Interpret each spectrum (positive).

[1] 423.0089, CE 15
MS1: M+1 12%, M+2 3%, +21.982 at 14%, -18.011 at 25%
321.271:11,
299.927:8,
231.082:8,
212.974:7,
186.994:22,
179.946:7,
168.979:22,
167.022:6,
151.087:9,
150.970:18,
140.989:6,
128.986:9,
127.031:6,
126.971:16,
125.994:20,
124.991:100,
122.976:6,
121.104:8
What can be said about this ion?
Tentative formulas, best first: C11H11N4O12S+, score 0.20. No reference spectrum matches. Retention time: 1.0 min.

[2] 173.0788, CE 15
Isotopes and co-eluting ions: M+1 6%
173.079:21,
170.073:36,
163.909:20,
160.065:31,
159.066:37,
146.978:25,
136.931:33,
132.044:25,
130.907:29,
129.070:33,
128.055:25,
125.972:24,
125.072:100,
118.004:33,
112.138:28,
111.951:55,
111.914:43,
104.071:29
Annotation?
Fragments with one fitting formula: 104.071 C4H10NO2+. No formula scored well. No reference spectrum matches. Retention time: 1.5 min.

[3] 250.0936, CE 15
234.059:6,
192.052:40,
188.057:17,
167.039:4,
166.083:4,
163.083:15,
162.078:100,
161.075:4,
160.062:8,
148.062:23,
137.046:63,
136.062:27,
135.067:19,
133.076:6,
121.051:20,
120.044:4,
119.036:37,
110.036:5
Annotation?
Likely formula C10H11N5O3 ([M+H]+, ion C10H12N5O3+). Retention time: 1.9 min.
Peaks: 119.036 = C5H3N4+ | 121.051 = C5H5N4+ | 133.076 = C8H9N2+ | 135.067 = C6H7N4+ | 136.062 = C5H6N5+ | 137.046 = C5H5N4O+ | 148.062 = C6H6N5+ | 160.062 = C7H6N5+ (C3H6O3 lost) | 162.078 = C7H8N5+ (C3H4O3 lost) | 188.057 = C8H6N5O+ (C2H6O2 lost) | 192.052 = C7H6N5O2+ (C3H6O lost)

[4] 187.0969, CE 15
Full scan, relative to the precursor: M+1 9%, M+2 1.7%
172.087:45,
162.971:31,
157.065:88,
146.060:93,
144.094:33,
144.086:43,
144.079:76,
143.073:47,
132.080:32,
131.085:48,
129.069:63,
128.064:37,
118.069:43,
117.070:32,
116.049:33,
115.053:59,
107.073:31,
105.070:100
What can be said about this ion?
Fragments with one fitting formula: 116.049 C8H6N+. No formula scored well. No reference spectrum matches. Retention time: 2.3 min.

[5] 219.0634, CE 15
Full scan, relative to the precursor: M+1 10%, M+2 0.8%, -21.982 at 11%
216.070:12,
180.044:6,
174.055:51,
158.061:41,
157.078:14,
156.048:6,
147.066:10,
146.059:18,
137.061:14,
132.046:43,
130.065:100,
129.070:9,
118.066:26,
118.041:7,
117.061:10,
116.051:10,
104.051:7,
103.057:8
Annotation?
No formula scored well. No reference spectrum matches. Retention time: 2.3 min.

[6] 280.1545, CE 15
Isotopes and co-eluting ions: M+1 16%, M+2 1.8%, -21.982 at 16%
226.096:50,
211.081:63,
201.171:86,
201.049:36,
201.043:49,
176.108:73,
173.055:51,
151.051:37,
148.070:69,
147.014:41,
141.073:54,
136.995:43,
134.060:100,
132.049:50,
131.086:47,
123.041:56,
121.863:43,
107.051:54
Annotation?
Best ion formula, uncertain: C15H22NO4+. Some main peaks are unassigned, so the spectrum may be mixed. Retention time: 2.6 min.

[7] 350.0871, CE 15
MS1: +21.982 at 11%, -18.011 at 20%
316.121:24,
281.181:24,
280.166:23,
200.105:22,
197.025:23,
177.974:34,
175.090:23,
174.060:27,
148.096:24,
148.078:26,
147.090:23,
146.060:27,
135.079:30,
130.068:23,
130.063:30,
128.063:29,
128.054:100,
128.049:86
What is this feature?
Fragments with one fitting formula: 148.096 C6H14NO3+, 128.049 C9H6N+. No formula scored well. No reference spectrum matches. Retention time: 2.6 min.

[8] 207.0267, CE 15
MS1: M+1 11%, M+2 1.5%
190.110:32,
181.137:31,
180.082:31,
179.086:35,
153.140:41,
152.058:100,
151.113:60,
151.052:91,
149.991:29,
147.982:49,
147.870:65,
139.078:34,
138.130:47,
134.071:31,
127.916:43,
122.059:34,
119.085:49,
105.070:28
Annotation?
Best ion formula, uncertain: C8H8NaO5+. This ion alone may not settle the call. Some main peaks are unassigned, so the spectrum may be mixed. Retention time: 2.8 min.

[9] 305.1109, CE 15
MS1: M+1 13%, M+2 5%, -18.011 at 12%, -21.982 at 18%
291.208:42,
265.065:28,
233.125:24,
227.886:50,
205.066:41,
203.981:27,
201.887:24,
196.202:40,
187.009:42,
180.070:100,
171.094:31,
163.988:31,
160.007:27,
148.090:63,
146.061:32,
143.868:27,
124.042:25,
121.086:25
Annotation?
Fragments with one fitting formula: 121.086 C5H13O3+. No formula scored well. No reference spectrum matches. Retention time: 3.1 min.

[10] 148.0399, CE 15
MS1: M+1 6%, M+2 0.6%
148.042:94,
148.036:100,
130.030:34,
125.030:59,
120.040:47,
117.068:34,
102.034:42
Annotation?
Best ion formula, uncertain: C8H6NO2+. Retention time: 3.2 min.

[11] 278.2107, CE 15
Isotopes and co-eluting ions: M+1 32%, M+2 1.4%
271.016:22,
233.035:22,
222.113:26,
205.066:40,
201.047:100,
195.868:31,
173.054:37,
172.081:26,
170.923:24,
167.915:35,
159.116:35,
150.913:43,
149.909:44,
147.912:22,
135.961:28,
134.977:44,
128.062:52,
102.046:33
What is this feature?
Best ion formula, uncertain: C17H28NO2+. A better scan would help confirm this. Some main peaks are unassigned, so the spectrum may be mixed. Retention time: 3.5 min.

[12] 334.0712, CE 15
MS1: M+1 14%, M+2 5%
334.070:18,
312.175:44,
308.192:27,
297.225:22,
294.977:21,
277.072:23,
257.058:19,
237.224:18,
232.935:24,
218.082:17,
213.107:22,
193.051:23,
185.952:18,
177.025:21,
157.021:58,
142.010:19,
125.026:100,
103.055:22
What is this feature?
Mass differences fit C2H8NO4P to 193.051. Fragments with one fitting formula: 103.055 C8H7+. No formula scored well. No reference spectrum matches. Retention time: 3.6 min.

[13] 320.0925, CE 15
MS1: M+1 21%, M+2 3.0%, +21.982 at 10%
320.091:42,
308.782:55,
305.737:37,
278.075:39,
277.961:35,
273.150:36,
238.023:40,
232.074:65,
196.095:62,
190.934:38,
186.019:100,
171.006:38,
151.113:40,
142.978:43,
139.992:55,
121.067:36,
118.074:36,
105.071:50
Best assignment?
Fragments with one fitting formula: 105.071 C8H9+. No formula scored well. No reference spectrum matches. Retention time: 3.6 min.

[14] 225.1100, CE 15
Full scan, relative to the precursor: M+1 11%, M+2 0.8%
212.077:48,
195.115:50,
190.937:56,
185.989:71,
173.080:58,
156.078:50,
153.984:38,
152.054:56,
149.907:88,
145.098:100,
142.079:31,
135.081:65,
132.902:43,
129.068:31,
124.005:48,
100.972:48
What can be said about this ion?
Best ion formula, uncertain: C12H17O4+. May be an in-source fragment. Some main peaks are unassigned, so the spectrum may be mixed. Retention time: 3.7 min.

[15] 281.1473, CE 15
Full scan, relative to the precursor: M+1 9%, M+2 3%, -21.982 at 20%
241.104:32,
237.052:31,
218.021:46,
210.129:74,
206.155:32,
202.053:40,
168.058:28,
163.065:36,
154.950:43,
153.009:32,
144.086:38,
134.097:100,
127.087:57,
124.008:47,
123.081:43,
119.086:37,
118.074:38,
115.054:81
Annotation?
Best ion formula, uncertain: C12H22N2NaO4+. This ion alone may not settle the call. Some main peaks are unassigned, so the spectrum may be mixed. Retention time: 3.8 min.

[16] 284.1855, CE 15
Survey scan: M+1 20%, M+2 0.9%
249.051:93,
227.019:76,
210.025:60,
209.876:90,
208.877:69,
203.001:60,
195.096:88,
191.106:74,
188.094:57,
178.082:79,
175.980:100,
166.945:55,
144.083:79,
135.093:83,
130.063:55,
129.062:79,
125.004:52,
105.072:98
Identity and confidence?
Best ion formula, uncertain: C15H26NO4+. A better scan would help confirm this. Some main peaks are unassigned, so the spectrum may be mixed. Retention time: 3.8 min.

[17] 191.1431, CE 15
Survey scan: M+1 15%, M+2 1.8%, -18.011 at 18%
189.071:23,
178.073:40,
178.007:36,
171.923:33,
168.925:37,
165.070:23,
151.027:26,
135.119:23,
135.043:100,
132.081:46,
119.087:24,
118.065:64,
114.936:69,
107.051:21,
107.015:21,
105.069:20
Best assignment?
Fragments with one fitting formula: 132.081 C9H10N+, 118.065 C8H8N+. No formula scored well. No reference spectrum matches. Retention time: 3.8 min.

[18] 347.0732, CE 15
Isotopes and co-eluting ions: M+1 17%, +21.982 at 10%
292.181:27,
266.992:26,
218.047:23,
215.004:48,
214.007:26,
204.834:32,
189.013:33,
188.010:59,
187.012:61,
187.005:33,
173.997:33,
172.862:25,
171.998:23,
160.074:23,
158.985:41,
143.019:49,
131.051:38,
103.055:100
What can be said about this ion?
Fragments with one fitting formula: 103.055 C8H7+. No formula scored well. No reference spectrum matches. Retention time: 4.0 min.

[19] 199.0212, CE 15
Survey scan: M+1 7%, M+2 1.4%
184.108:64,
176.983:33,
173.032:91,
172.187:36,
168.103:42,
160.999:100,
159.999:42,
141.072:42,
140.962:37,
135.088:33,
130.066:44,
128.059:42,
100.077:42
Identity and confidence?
Best ion formula, uncertain: C6H8NaO6+. May be an in-source fragment. Some main peaks are unassigned, so the spectrum may be mixed. Retention time: 4.0 min.

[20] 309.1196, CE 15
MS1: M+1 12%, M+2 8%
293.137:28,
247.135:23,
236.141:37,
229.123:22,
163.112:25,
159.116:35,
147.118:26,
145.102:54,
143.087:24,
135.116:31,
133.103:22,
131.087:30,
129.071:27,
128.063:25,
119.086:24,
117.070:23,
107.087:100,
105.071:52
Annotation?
Likely formula C13H22N2O4 ([M+K]+, ion C13H22KN2O4+). Likely class: Carboxylic acids and derivatives. This ion alone may not settle the call. Retention time: 4.6 min.
Peaks: 105.071 = C8H9+ | 107.087 = C8H11+ | 117.070 = C9H9+ | 119.086 = C9H11+ | 129.071 = C10H9+ | 131.087 = C10H11+ | 135.116 = C10H15+ | 145.102 = C11H13+ | 147.118 = C11H15+ | 159.116 = C12H15+ | 163.112 = C11H15O+

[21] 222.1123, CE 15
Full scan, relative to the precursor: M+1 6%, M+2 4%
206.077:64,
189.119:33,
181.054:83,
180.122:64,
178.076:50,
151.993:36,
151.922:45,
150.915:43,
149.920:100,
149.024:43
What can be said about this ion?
Best ion formula, uncertain: C12H16NO3+. This ion alone may not settle the call. Some main peaks are unassigned, so the spectrum may be mixed. Retention time: 5.0 min.

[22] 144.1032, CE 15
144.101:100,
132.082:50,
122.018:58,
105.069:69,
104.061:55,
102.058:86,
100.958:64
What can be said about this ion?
Best ion formula, uncertain: C7H14NO2+. A better scan would help confirm this. Some main peaks are unassigned, so the spectrum may be mixed. The spectrum may be mixed. Retention time: 5.1 min.

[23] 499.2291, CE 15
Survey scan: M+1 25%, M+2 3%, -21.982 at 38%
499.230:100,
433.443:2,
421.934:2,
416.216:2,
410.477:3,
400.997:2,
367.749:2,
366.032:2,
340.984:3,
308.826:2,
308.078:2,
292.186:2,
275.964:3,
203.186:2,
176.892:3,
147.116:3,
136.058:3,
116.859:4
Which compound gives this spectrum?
Best ion formula, uncertain: C23H35N2O10+. This ion alone may not settle the call. Retention time: 5.2 min.

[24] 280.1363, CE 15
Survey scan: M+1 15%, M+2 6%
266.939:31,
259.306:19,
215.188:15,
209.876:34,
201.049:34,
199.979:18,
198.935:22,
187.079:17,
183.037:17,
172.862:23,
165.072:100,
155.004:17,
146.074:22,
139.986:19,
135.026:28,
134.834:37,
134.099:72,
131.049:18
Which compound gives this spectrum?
Best ion formula, uncertain: C15H22NO2S+. Some main peaks are unassigned, so the spectrum may be mixed. Retention time: 5.2 min.

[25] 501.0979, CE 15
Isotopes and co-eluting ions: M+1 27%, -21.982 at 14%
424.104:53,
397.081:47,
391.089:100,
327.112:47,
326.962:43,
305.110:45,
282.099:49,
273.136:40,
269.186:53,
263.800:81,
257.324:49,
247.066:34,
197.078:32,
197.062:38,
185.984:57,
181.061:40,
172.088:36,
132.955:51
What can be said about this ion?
Best ion formula, uncertain: C22H22NaO12+. A better scan would help confirm this. Some main peaks are unassigned, so the spectrum may be mixed. Retention time: 5.4 min.

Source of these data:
Instrument: Waters SYNAPT G2-S
